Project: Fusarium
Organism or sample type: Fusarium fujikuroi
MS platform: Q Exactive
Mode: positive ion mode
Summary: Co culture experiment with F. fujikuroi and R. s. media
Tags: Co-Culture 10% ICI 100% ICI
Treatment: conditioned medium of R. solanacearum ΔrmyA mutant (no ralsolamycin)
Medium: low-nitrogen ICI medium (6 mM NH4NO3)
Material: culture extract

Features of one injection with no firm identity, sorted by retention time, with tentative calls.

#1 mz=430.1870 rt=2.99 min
73.066[20] <C4H9O+>|84.045[19] <C4H6NO+>|86.097[20] <C5H12N+>|89.061[16] <C4H9O2+>|101.060[20] <C5H9O2+>|107.050[33] <C7H7O+>|115.076[20] <C6H11O2+>|117.055[23] <C5H9O3+>|133.087[14] <C6H13O3+>|137.060[18] <C8H9O2+>|140.034[15] <C6H6NO3+>|151.039[100] <C8H7O3+>|170.045[41] <C7H8NO4+>|227.107[30] <C15H15O2+>|255.102[66] <C16H15O3+>|261.148[16] <C16H21O3+>|277.154[33]|289.061[25]|332.129[15] <C21H18NO3+>|342.132[16]|350.139[25] <C21H20NO4+>|352.154[24] <C21H22NO4+>|362.137[16] <C19H22O7+•>|368.148[14]|380.149[30] <C22H22NO5+>|396.143[23]|398.159[21]|428.169[39]
What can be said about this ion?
Best ion formula, uncertain: C23H28NO7+. This scan alone may not settle the call. Estimated probability 0.81.

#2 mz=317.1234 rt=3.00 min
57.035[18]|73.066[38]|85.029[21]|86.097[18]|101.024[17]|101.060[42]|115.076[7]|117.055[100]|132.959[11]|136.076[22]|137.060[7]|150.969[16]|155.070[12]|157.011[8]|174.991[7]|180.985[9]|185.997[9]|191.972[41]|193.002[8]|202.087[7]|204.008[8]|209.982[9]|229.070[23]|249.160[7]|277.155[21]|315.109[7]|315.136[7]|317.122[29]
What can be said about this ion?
Precursor loses C6H10O5 to 155.070. Low-mass fragments fit 117.055 C5H9O3+, 115.076 C6H11O2+, 101.060 C5H9O2+, 101.024 C4H5O3+, 86.097 C5H12N+, 85.029 C4H5O2+, 73.066 C4H9O+.

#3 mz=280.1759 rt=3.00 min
68.998[6] <C3HO2+>|73.066[9] <C4H9O+>|79.022[11]|85.029[10] <C4H5O2+>|86.097[6]|101.060[9] <C5H9O2+>|107.050[8] <C7H7O+>|109.065[13] <C7H9O+>|111.008[100] <C5H3O3+>|117.055[9] <C5H9O3+>|120.081[6]|136.076[12]|137.060[17] <C8H9O2+>|137.080[9]|147.081[10] <C10H11O+>|149.023[7]|151.039[7] <C8H7O3+>|155.070[5]|177.019[11]|177.079[8]|179.034[11]|180.985[6]|205.014[12]|220.096[7]|233.010[34]|234.014[6]|261.005[14]|262.108[7]
What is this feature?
Best ion formula, uncertain: C12H26NO6+. This scan alone may not settle the call. Estimated probability 0.78.

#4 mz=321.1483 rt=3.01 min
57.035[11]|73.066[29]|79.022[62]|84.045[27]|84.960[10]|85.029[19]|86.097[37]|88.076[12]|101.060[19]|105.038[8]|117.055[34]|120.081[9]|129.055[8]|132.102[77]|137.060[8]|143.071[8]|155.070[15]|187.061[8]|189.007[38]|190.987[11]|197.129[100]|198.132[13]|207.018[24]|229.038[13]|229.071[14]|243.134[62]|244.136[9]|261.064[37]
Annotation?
Low-mass fragments fit 132.102 C6H14NO2+, 129.055 C6H9O3+, 120.081 C8H10N+, 117.055 C5H9O3+, 101.060 C5H9O2+, 88.076 C4H10NO+, 86.097 C5H12N+, 85.029 C4H5O2+, 84.045 C4H6NO+, 73.066 C4H9O+. Candidate ion formulas, none certain: C13H25N2O5S+ 0.12.

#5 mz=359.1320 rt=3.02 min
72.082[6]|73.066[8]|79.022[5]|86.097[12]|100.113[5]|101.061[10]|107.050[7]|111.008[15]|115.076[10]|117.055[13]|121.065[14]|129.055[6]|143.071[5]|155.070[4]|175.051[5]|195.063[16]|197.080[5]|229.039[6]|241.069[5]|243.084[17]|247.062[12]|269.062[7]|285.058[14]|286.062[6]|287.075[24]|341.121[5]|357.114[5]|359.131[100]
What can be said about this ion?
Precursor loses C6H10O5 to 197.080. Low-mass fragments fit 129.055 C6H9O3+, 121.065 C8H9O+, 117.055 C5H9O3+, 115.076 C6H11O2+, 111.008 C5H3O3+, 107.050 C7H7O+, 101.061 C5H9O2+, 100.113 C6H14N+, 86.097 C5H12N+, 73.066 C4H9O+.

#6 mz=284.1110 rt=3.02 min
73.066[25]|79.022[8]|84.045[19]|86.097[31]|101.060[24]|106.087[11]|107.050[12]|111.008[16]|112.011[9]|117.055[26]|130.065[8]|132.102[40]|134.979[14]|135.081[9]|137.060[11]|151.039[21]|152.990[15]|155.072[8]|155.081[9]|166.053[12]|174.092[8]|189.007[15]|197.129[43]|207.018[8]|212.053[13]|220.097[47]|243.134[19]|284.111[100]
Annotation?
Precursor loses CH2O2 + H2O to 220.097. Low-mass fragments fit 132.102 C6H14NO2+, 130.065 C9H8N+, 117.055 C5H9O3+, 107.050 C7H7O+, 106.087 C4H12NO2+, 101.060 C5H9O2+, 86.097 C5H12N+, 84.045 C4H6NO+, 73.066 C4H9O+.

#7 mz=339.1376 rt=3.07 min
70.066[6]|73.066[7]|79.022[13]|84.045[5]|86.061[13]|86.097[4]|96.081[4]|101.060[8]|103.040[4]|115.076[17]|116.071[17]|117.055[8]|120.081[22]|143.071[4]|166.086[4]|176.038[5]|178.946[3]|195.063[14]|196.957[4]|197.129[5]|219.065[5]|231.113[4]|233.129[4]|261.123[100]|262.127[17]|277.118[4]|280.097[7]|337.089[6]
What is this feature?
Low-mass fragments fit 120.081 C8H10N+, 117.055 C5H9O3+, 116.071 C5H10NO2+, 115.076 C6H11O2+, 101.060 C5H9O2+, 86.061 C4H8NO+, 84.045 C4H6NO+, 73.066 C4H9O+. Candidate ion formulas, none certain: C16H23N2O4S+ 0.31.

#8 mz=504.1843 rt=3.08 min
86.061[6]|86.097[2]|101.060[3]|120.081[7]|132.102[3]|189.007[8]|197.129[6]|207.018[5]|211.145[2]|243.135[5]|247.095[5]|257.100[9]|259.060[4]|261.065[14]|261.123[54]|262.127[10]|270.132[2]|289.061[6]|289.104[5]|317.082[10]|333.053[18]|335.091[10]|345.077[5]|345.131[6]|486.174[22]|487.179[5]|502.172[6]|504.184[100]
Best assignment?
Low-mass fragments fit 120.081 C8H10N+, 86.061 C4H8NO+.

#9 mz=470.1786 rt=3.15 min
70.066[1] <C4H8N+>|73.066[2] <C4H9O+>|86.061[2] <C4H8NO+>|86.097[3] <C5H12N+>|101.061[4] <C5H9O2+>|115.076[5] <C6H11O2+>|127.040[2] <C6H7O3+>|153.019[1] <C7H5O4+>|163.037[5] <C7H8NaO3+>|170.045[2] <C7H8NO4+>|170.079[4] <C6H13NNaO3+>|173.094[1] <C10H14NaO+>|211.144[9]|227.107[1] <C15H15O2+>|239.054[2] <C9H12NaO6+>|241.096[4] <C11H15NO5+•>|255.079[7]|255.103[5] <C16H15O3+>|261.123[15]|270.029[1]|301.141[1] <C16H22NaO4+>|302.999[2] <C11H6NNaO8+•>|318.051[4]|320.046[1]|336.052[1]|452.166[5]|453.169[2]|470.179[100] <precursor>
Which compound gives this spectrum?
Ion formula C23H29NNaO8+; adduct and structure open. Another ion of the same compound would help confirm this. Estimated probability 0.92.

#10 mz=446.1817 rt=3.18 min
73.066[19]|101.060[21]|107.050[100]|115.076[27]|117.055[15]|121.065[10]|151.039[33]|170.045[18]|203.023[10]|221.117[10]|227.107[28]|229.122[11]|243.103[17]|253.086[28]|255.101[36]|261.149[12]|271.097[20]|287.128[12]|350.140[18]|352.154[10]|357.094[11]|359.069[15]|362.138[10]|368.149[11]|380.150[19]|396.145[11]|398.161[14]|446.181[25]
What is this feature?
Precursor loses C8H13NO5 to 243.103. Low-mass fragments fit 117.055 C5H9O3+, 115.076 C6H11O2+, 107.050 C7H7O+, 101.060 C5H9O2+, 73.066 C4H9O+.

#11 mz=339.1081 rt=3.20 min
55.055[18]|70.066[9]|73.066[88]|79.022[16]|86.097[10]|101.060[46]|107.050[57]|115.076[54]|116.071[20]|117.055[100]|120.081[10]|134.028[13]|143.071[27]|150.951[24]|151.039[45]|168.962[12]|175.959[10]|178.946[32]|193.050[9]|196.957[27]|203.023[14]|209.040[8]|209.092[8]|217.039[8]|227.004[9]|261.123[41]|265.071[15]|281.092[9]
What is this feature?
Low-mass fragments fit 120.081 C8H10N+, 117.055 C5H9O3+, 116.071 C5H10NO2+, 115.076 C6H11O2+, 107.050 C7H7O+, 101.060 C5H9O2+, 86.097 C5H12N+, 73.066 C4H9O+.

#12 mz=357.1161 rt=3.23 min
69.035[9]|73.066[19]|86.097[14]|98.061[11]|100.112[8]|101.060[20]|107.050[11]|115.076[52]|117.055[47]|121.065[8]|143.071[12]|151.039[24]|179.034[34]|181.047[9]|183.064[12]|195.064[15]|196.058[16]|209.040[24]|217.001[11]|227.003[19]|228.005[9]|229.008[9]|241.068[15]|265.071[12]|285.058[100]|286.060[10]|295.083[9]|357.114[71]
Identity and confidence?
Precursor loses C6H10O5 to 195.064. Low-mass fragments fit 143.071 C7H11O3+, 117.055 C5H9O3+, 115.076 C6H11O2+, 107.050 C7H7O+, 101.060 C5H9O2+, 100.112 C6H14N+, 98.061 C5H8NO+, 86.097 C5H12N+, 73.066 C4H9O+, 69.035 C4H5O+.

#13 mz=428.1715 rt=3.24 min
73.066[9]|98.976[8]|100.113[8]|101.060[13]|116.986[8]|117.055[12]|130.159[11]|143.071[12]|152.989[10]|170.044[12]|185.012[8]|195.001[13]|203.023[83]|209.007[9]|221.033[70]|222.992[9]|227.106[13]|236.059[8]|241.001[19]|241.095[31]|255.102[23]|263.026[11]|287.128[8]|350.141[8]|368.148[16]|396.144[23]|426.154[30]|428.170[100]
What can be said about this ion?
Low-mass fragments fit 143.071 C7H11O3+, 130.159 C8H20N+, 117.055 C5H9O3+, 101.060 C5H9O2+, 100.113 C6H14N+, 73.066 C4H9O+.

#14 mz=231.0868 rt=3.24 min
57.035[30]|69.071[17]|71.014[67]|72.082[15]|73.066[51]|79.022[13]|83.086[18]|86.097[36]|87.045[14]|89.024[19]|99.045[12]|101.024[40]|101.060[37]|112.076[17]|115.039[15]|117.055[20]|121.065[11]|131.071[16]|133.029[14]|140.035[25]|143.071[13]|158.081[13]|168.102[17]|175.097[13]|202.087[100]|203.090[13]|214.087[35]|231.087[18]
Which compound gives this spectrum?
Precursor loses C5H8O4 to 99.045. Low-mass fragments fit 143.071 C7H11O3+, 131.071 C6H11O3+, 121.065 C8H9O+, 117.055 C5H9O3+, 115.039 C5H7O3+, 112.076 C6H10NO+, 101.060 C5H9O2+, 101.024 C4H5O3+, 99.045 C5H7O2+, 89.024 C3H5O3+, 87.045 C4H7O2+, 83.086 C6H11+, 73.066 C4H9O+, 71.014 C3H3O2+.

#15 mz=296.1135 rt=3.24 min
70.066[9] <C4H8N+>|73.066[6] <C4H9O+>|79.022[10]|86.097[7] <C5H12N+>|101.060[5] <C5H9O2+>|108.081[11] <C7H10N+>|109.065[100] <C7H9O+>|110.069[8]|117.055[18] <C5H9O3+>|122.060[6] <C7H8NO+>|125.060[6] <C7H9O2+>|137.060[40] <C8H9O2+>|138.063[4]|143.071[4] <C7H11O3+>|145.086[9] <C7H13O3+>|151.039[24] <C8H7O3+>|164.071[4]|179.034[25] <C9H7O4+>|179.070[5]|181.134[6]|189.055[7] <C11H9O3+>|197.093[5]|202.086[4]|209.092[12]|230.081[7] <C13H12NO3+>|248.092[4] <C13H14NO4+>|260.092[4] <C14H14NO4+>|261.097[14]
What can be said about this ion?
C14H18NO6+; most likely C14H17NO6 as [M+H]+. No structure assigned. This scan alone may not settle the call. Estimated probability 0.75.

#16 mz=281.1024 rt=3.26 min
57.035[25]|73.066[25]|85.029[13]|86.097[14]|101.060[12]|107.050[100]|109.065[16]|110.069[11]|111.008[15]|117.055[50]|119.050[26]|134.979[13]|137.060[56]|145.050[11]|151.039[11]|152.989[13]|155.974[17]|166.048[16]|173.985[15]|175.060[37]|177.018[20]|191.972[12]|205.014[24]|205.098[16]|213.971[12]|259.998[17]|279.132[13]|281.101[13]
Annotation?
Precursor loses C6H10O5 to 119.050. Low-mass fragments fit 117.055 C5H9O3+, 111.008 C5H3O3+, 109.065 C7H9O+, 107.050 C7H7O+, 101.060 C5H9O2+, 86.097 C5H12N+, 85.029 C4H5O2+, 73.066 C4H9O+.

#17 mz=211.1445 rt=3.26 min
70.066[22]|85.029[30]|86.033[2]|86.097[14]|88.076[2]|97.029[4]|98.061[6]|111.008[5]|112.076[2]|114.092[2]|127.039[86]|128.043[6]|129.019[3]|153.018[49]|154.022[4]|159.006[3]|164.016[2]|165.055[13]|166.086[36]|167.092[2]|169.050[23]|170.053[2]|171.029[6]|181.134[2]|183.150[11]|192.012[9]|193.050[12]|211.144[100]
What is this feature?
Ion formula C11H19N2O2+; adduct and structure open. This scan alone may not settle the call.

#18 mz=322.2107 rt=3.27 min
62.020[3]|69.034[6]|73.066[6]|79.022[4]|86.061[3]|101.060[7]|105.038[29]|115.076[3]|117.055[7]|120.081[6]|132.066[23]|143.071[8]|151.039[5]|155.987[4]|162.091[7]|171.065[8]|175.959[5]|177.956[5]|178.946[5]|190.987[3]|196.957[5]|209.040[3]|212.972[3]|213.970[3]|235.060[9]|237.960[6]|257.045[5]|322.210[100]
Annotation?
Low-mass fragments fit 143.071 C7H11O3+, 132.066 C5H10NO3+, 120.081 C8H10N+, 117.055 C5H9O3+, 115.076 C6H11O2+, 101.060 C5H9O2+, 86.061 C4H8NO+, 73.066 C4H9O+, 69.034 C4H5O+.

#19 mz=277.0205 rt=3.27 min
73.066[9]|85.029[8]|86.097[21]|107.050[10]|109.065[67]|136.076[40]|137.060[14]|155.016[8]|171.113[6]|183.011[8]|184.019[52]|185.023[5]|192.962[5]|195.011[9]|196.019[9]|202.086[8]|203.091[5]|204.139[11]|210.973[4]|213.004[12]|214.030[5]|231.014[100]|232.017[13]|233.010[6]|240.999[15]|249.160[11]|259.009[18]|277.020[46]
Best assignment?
Low-mass fragments fit 85.029 C4H5O2+, 73.066 C4H9O+.
